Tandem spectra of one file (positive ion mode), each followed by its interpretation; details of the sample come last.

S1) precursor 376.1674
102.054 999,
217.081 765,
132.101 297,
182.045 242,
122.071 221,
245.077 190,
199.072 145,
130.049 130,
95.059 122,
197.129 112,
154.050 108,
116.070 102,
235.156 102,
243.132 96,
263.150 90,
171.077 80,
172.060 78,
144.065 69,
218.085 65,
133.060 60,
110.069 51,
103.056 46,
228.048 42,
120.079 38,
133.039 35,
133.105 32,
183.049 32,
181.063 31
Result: C15H26N3O8+; most likely C15H25N3O8 as [M+H]+. No structure assigned. Likely class: Polypeptides. tR 2.2 min.
Assigned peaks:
- 95.059 = C5H7N2+
- 102.054 = C4H8NO2+
- 116.070 = C5H10NO2+
- 122.071 = C6H8N3+
- 130.049 = C5H8NO3+
- 132.101 = C6H14NO2+
- 133.060 = C4H9N2O3+
- 144.065 = C6H10NO3+
- 154.050 = C7H8NO3+
- 171.077 = C7H11N2O3+
- 172.060 = C7H10NO4+
- 182.045 = C8H8NO4+
- 199.072 = C8H11N2O4+
- 217.081 = C8H13N2O5+
- 228.048 = C9H10NO6+
- 243.132 = C11H19N2O4+
- 263.150 = C12H23O6+
Chance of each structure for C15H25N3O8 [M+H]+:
- Asp-Glu-Ile, CCC(C)C(NC(=O)C(CCC(=O)O)NC(=O)C(N)CC(=O)O)C(=O)O 0.07
- Asp-Glu-Leu, CC(C)CC(NC(=O)C(CCC(=O)O)NC(=O)C(N)CC(=O)O)C(=O)O 0.06
- not listed 0.87

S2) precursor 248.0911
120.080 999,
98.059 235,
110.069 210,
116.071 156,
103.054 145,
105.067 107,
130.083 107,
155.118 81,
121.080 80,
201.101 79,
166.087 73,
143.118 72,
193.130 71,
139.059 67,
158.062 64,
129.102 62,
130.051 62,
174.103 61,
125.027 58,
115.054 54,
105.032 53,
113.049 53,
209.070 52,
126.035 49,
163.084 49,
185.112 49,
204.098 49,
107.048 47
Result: Tentative composition C13H14NO4+. This scan alone may not settle the call. tR 1.8 min.
Assigned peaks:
- 98.059 = C5H8NO+
- 103.054 = C8H7+
- 105.032 = C7H5O+
- 107.048 = C7H7O+
- 115.054 = C9H7+
- 116.071 = C5H10NO2+
- 120.080 = C8H10N+
- 166.087 = C9H12NO2+

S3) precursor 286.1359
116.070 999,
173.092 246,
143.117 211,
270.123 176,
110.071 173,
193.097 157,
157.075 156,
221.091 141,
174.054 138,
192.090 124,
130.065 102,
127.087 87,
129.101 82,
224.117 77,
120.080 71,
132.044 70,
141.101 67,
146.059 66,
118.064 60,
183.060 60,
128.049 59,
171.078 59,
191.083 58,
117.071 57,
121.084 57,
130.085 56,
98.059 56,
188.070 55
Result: Fragments with one fitting formula: 121.084 C5H13O3+, 116.070 C5H10NO2+. tR 2.1 min.

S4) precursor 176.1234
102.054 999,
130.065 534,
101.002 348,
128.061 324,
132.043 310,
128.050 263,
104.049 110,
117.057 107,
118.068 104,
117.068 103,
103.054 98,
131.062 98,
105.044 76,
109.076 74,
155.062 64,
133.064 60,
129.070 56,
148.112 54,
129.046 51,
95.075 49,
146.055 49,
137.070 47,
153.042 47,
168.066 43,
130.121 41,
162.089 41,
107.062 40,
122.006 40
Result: Unknown. tR 1.9 min.

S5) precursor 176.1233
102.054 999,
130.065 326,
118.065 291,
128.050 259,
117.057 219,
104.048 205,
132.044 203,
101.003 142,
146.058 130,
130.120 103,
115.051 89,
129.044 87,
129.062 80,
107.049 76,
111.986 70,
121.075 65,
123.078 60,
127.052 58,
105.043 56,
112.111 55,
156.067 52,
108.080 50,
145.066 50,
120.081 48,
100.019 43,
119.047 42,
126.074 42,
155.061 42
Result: Unknown. tR 2.0 min.

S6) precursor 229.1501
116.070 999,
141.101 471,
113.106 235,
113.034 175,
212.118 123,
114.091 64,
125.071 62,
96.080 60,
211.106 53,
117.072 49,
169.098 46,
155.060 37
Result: Unknown. tR 2.1 min.

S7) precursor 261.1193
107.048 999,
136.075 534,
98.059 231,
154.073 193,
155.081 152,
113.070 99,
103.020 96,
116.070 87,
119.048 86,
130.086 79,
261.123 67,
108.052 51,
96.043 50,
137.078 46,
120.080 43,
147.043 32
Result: [M+H]+ of C14H16N2O3; probably cyclo(tyrosyl-prolyl), O=C1NC(Cc2ccc(O)cc2)C(=O)N2CCCC12 or a near isomer. Likely class: Carboxylic acids and derivatives. tR 1.8 min.
Assigned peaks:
- 96.043 = C5H6NO+
- 98.059 = C5H8NO+
- 107.048 = C7H7O+
- 113.070 = C5H9N2O+
- 116.070 = C5H10NO2+
- 119.048 = C8H7O+
- 120.080 = C8H10N+
- 130.086 = C6H12NO2+
- 136.075 = C8H10NO+
- 155.081 = C7H11N2O2+
- 261.123 = C14H17N2O3+ (precursor)
Chance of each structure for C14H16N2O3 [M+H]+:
- cyclo(tyrosyl-prolyl), O=C1NC(Cc2ccc(O)cc2)C(=O)N2CCCC12 0.86
- O=C1NC2CCCN(C2=O)C1Cc1ccc(O)cc1 0.04
- not listed 0.10

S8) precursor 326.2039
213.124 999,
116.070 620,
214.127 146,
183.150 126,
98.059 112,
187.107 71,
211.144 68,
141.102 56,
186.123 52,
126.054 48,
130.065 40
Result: Tentatively Ile-Pro-Pro, CCC(C)C(N)C(=O)N1CCCC1C(=O)N1CCCC1C(=O)O or a related isomer (C16H27N3O4, [M+H]+). Likely class: Polypeptides. tR 1.8 min.
Assigned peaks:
- 98.059 = C5H8NO+
- 116.070 = C5H10NO2+
- 126.054 = C6H8NO2+
- 130.065 = C9H8N+
- 141.102 = C7H13N2O+
- 183.150 = C10H19N2O+
- 186.123 = C8H16N3O2+
- 187.107 = C8H15N2O3+
- 211.144 = C11H19N2O2+
Chance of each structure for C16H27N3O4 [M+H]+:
- Ile-Pro-Pro, CCC(C)C(N)C(=O)N1CCCC1C(=O)N1CCCC1C(=O)O 0.38
- Leu-Pro-Pro, CC(C)CC(N)C(=O)N1CCCC1C(=O)N1CCCC1C(=O)O 0.30
- not listed 0.32

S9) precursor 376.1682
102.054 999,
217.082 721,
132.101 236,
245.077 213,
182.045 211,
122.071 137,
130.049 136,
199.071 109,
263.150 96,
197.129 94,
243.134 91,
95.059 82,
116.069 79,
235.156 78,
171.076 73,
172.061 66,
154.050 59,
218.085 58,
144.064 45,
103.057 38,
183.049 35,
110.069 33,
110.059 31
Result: C15H26N3O8+; most likely C15H25N3O8 as [M+H]+. No structure assigned. Likely class: Polypeptides. tR 2.2 min.
Assigned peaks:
- 95.059 = C5H7N2+
- 102.054 = C4H8NO2+
- 116.069 = C5H10NO2+
- 122.071 = C6H8N3+
- 130.049 = C5H8NO3+
- 132.101 = C6H14NO2+
- 144.064 = C6H10NO3+
- 154.050 = C7H8NO3+
- 171.076 = C7H11N2O3+
- 172.061 = C7H10NO4+
- 182.045 = C8H8NO4+
- 197.129 = C10H17N2O2+
- 199.071 = C8H11N2O4+
- 217.082 = C8H13N2O5+
- 243.134 = C11H19N2O4+
- 263.150 = C12H23O6+
Chance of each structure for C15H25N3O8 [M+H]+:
- Asp-Glu-Ile, CCC(C)C(NC(=O)C(CCC(=O)O)NC(=O)C(N)CC(=O)O)C(=O)O 0.07
- Asp-Glu-Leu, CC(C)CC(NC(=O)C(CCC(=O)O)NC(=O)C(N)CC(=O)O)C(=O)O 0.06
- not listed 0.87

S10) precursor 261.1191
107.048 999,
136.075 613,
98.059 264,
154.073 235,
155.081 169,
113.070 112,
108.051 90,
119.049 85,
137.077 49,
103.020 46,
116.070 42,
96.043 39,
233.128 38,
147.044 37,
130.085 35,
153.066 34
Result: [M+H]+ of C14H16N2O3; probably cyclo(tyrosyl-prolyl), O=C1NC(Cc2ccc(O)cc2)C(=O)N2CCCC12 or a near isomer. Likely class: Carboxylic acids and derivatives. tR 1.9 min.
Assigned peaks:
- 98.059 = C5H8NO+
- 107.048 = C7H7O+
- 113.070 = C5H9N2O+
- 116.070 = C5H10NO2+
- 119.049 = C8H7O+
- 136.075 = C8H10NO+
- 155.081 = C7H11N2O2+
Chance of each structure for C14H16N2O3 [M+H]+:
- cyclo(tyrosyl-prolyl), O=C1NC(Cc2ccc(O)cc2)C(=O)N2CCCC12 0.87
- O=C1NC2CCCN(C2=O)C1Cc1ccc(O)cc1 0.04
- not listed 0.09

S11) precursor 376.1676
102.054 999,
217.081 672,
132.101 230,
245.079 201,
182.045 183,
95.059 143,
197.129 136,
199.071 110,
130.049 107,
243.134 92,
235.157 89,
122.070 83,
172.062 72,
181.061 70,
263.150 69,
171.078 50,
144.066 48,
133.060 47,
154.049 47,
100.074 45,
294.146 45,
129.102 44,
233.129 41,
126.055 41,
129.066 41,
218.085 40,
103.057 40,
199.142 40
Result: C15H26N3O8+; most likely C15H25N3O8 as [M+H]+. No structure assigned. Likely class: Polypeptides. tR 1.9 min.
Assigned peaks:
- 95.059 = C5H7N2+
- 100.074 = C5H10NO+
- 102.054 = C4H8NO2+
- 122.070 = C6H8N3+
- 126.055 = C6H8NO2+
- 129.066 = C5H9N2O2+
- 130.049 = C5H8NO3+
- 132.101 = C6H14NO2+
- 133.060 = C4H9N2O3+
- 144.066 = C6H10NO3+
- 154.049 = C7H8NO3+
- 181.061 = C8H9N2O3+
- 182.045 = C8H8NO4+
- 197.129 = C10H17N2O2+
- 199.071 = C8H11N2O4+
- 199.142 = C10H19N2O2+
- 217.081 = C8H13N2O5+
- 233.129 = C13H17N2O2+
- 243.134 = C11H19N2O4+
- 245.079 = C14H13O4+
- 263.150 = C12H23O6+
- 294.146 = C14H20N3O4+
Chance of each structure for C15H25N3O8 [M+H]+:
- Asp-Glu-Ile, CCC(C)C(NC(=O)C(CCC(=O)O)NC(=O)C(N)CC(=O)O)C(=O)O 0.07
- Asp-Glu-Leu, CC(C)CC(NC(=O)C(CCC(=O)O)NC(=O)C(N)CC(=O)O)C(=O)O 0.06
- not listed 0.87

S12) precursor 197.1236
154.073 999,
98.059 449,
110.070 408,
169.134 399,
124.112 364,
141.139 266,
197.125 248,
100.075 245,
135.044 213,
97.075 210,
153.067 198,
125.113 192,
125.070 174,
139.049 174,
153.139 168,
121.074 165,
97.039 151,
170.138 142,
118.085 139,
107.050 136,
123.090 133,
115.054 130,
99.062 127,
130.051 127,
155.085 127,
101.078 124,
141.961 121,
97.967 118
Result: Fragments with one fitting formula: 124.112 C8H14N+, 118.085 C5H12NO2+. tR 2.0 min.

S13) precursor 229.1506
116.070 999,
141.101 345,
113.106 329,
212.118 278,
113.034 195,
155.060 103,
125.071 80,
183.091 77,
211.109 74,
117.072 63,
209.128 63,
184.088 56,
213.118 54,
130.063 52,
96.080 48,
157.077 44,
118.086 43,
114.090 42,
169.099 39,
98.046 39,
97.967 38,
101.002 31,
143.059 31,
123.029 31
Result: No annotation. tR 1.8 min.

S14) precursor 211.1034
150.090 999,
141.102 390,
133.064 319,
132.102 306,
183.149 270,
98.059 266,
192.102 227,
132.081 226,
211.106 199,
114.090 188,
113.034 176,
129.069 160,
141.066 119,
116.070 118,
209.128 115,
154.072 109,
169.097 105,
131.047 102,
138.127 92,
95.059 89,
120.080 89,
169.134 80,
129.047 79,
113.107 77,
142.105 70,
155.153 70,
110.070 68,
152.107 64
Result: Fragments with one fitting formula: 116.070 C5H10NO2+, 113.107 C6H13N2+. tR 1.9 min.

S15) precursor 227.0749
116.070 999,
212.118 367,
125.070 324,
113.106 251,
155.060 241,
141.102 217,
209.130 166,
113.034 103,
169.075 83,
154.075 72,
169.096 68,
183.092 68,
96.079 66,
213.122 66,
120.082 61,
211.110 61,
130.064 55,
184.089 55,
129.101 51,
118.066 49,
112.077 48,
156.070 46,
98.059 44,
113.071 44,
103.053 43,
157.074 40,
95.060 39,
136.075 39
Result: Tentatively Tryptophan, NC(Cc1c[nH]c2ccccc12)C(=O)O (C11H12N2O2, [M+Na]+). Another ion of the same compound would help confirm this. tR 1.6 min.
Assigned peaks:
- 112.077 = C6H10NO+
- 113.071 = C5H9N2O+
- 116.070 = C5H10NO2+
- 118.066 = C8H8N+
- 125.070 = C6H9N2O+
- 130.064 = C9H8N+
- 155.060 = C10H7N2+
- 169.075 = C11H9N2+

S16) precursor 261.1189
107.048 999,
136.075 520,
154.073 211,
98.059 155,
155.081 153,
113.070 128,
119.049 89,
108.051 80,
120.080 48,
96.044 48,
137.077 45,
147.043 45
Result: [M+H]+ of C14H16N2O3; probably cyclo(tyrosyl-prolyl), O=C1NC(Cc2ccc(O)cc2)C(=O)N2CCCC12 or a near isomer. Likely class: Carboxylic acids and derivatives. tR 2.2 min.
Assigned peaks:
- 96.044 = C5H6NO+
- 98.059 = C5H8NO+
- 107.048 = C7H7O+
- 113.070 = C5H9N2O+
- 119.049 = C8H7O+
- 120.080 = C8H10N+
- 136.075 = C8H10NO+
- 147.043 = C9H7O2+
- 155.081 = C7H11N2O2+
Chance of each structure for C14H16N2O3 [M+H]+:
- cyclo(tyrosyl-prolyl), O=C1NC(Cc2ccc(O)cc2)C(=O)N2CCCC12 0.87
- O=C1NC2CCCN(C2=O)C1Cc1ccc(O)cc1 0.04
- not listed 0.09

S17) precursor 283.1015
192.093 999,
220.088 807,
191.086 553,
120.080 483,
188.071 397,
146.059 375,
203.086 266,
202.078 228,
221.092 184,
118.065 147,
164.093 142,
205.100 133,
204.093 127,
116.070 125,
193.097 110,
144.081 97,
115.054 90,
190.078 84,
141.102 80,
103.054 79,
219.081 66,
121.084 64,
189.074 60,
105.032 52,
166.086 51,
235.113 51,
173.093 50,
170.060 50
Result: The ion is C14H16N2NaO3+. Another ion of the same compound would help confirm this. tR 1.8 min.

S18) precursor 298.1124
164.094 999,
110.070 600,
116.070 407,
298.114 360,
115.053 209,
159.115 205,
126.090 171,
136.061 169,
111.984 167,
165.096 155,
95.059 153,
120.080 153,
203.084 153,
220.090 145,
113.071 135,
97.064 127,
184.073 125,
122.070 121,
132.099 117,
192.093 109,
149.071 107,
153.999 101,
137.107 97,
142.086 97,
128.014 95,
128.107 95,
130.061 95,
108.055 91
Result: Tentative composition C11H16N5O5+. This scan alone may not settle the call. tR 1.8 min.
Assigned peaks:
- 95.059 = C5H7N2+
- 97.064 = C6H9O+
- 108.055 = C5H6N3+
- 110.070 = C5H8N3+
- 113.071 = C5H9N2O+
- 116.070 = C5H10NO2+
- 120.080 = C8H10N+
- 122.070 = C6H8N3+
- 126.090 = C7H12NO+
- 128.107 = C7H14NO+
- 130.061 = C4H8N3O2+
- 136.061 = C5H6N5+
- 137.107 = C8H13N2+
- 142.086 = C7H12NO2+
- 149.071 = C8H9N2O+
- 220.090 = C7H14N3O5+
- 298.114 = C11H16N5O5+ (precursor)

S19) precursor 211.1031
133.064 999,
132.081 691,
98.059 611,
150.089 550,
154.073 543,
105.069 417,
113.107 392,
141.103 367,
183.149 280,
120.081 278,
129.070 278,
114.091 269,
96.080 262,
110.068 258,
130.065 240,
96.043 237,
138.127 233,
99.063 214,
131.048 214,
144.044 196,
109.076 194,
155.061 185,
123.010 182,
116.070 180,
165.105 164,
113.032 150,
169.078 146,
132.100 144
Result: Fragments with one fitting formula: 116.070 C5H10NO2+, 113.107 C6H13N2+, 113.032 C4H5N2O2+, 109.076 C6H9N2+. tR 2.0 min.

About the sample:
Organism: Photorhabdus or Xenorhabdus
Mass spectrometer: impact
Preparation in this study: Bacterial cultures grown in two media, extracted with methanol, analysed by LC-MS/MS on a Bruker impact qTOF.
Material: bacterial culture extract
Method: Bruker impact qTOF LC-MS/MS
Extract: methanol
Dataset: PhotoXeno Thai screen
